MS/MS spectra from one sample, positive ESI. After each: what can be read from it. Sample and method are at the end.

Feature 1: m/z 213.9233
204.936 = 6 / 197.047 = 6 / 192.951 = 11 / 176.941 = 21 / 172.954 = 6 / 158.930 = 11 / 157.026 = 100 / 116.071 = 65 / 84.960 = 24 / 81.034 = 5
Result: Reads as inorganic or metal-containing ion. (p = 0.80). Eluted at 36 s.

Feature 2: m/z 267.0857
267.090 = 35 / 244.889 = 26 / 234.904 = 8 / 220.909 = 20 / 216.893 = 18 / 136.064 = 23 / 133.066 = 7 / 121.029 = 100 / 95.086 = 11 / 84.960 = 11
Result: Ion C13H15O6+, likely [M+H]+ of C13H14O6; structure open. (p = 0.79). Eluted at 37 s.

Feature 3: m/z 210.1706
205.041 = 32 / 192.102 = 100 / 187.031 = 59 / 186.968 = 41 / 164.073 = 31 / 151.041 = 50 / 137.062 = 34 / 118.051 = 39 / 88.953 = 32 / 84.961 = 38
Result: Unknown. Eluted at 45 s.

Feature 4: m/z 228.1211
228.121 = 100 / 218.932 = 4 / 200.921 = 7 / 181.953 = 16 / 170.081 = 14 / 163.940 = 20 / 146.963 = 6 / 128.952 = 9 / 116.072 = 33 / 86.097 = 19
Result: Low-mass fragments fit 170.081 C8H12NO3+. Eluted at 84 s.

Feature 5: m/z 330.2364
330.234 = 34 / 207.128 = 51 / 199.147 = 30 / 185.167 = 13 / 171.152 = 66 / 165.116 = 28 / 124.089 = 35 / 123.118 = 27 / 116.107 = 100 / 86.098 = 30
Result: No confident match or formula. Eluted at 127 s.

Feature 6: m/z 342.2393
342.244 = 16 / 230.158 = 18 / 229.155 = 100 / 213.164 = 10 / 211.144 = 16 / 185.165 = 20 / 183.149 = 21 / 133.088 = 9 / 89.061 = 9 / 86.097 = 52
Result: [M+H]+ of C17H31N3O4; a weak lead is diprotin A, CCC(C)C(N)C(=O)N1CCCC1C(=O)NC(C(=O)O)C(C)CC or something close to it. (p = 0.60). Eluted at 137 s.
Ranked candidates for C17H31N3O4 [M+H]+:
diprotin A, CCC(C)C(N)C(=O)N1CCCC1C(=O)NC(C(=O)O)C(C)CC (0.15)
none of these (0.85)

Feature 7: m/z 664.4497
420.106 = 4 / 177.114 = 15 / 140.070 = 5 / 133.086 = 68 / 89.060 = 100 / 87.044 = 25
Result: Ion C30H66NO14+, likely [M+NH4]+ of C30H62O14; structure open. (p = 0.79). Eluted at 189 s.
Ranked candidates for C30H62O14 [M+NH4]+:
CCCCOCCOCCOCCOCCOCCOCCOCCOCCOCCOCCOCCOCCOCCO (in silico) (0.10)
CC(C)COCCOCCOCCOCCOCCOCCOCCOCCOCCOCCOCCOCCOCCO (0.06)
CC(C)(C)OCCOCCOCCOCCOCCOCCOCCOCCOCCOCCOCCOCCOCCO (in silico) (0.04)
none of these (0.80)

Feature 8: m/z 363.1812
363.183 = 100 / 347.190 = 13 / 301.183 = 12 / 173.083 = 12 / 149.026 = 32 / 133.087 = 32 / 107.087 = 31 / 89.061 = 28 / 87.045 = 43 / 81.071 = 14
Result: Assigned ions: 89.061 C4H9O2+, 87.045 C4H7O2+, 81.071 C6H9+. Ion formula probably C20H27O6+. Eluted at 191 s.

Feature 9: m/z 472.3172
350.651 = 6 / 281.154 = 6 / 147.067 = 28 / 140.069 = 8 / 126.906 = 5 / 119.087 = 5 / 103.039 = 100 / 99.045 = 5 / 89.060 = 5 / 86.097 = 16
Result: Low-mass fragments fit 103.039 C4H7O3+, 99.045 C5H7O2+, 89.060 C4H9O2+, 86.097 C5H12N+. Commonly read as 86.097 (leucine or isoleucine immonium), though other structures fit. Eluted at 192 s.

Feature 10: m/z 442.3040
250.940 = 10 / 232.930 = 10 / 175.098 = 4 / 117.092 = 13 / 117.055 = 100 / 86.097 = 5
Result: Low-mass fragments fit 117.055 C5H9O3+, 86.097 C5H12N+. Eluted at 202 s.

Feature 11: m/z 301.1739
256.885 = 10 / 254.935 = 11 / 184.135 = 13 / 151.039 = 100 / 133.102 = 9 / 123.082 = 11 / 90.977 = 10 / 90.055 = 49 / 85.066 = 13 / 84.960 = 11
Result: Low-mass fragments fit 90.055 C3H8NO2+, 85.066 C5H9O+. Eluted at 208 s.

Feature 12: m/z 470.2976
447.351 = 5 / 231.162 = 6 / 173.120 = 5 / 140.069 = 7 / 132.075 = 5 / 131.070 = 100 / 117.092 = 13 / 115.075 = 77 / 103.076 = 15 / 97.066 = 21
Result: Ion formula probably C21H44NO10+. This spectrum alone may not be enough to confirm it. (p = 0.69). Eluted at 218 s.
Ranked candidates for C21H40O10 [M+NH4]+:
C=COCCOCCOCCOCCOCCOCCOCCOCCC(=O)OCC (0.12)
none of these (0.88)

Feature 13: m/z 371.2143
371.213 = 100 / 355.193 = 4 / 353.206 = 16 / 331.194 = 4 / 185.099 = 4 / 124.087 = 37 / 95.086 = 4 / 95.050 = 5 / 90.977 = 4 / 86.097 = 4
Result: Low-mass fragments fit 124.087 C6H10N3+, 95.086 C7H11+, 95.050 C6H7O+, 86.097 C5H12N+. Eluted at 224 s.

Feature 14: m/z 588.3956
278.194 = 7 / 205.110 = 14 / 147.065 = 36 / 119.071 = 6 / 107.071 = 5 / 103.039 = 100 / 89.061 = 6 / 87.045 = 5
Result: Ion formula probably C27H58NO12+. (p = 0.50). Eluted at 226 s.

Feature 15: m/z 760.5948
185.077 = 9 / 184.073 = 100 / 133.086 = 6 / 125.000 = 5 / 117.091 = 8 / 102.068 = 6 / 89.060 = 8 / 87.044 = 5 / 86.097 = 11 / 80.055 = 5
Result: Low-mass fragments fit 117.091 C6H13O2+, 89.060 C4H9O2+, 87.044 C4H7O2+, 86.097 C5H12N+. Eluted at 410 s.

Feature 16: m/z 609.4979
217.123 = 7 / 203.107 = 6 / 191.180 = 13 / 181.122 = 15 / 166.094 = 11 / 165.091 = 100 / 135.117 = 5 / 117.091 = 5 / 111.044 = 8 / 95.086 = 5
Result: Low-mass fragments fit 135.117 C10H15+, 95.086 C7H11+. Eluted at 419 s.

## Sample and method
Species: Zea mays
MS platform: Q-Exactive
Preparation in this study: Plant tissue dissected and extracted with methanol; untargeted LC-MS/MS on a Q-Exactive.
Extract: methanol
Material: corn plant tissue
Treatment: untreated control
Title: Corn-Bacillus Interaction V
Accession: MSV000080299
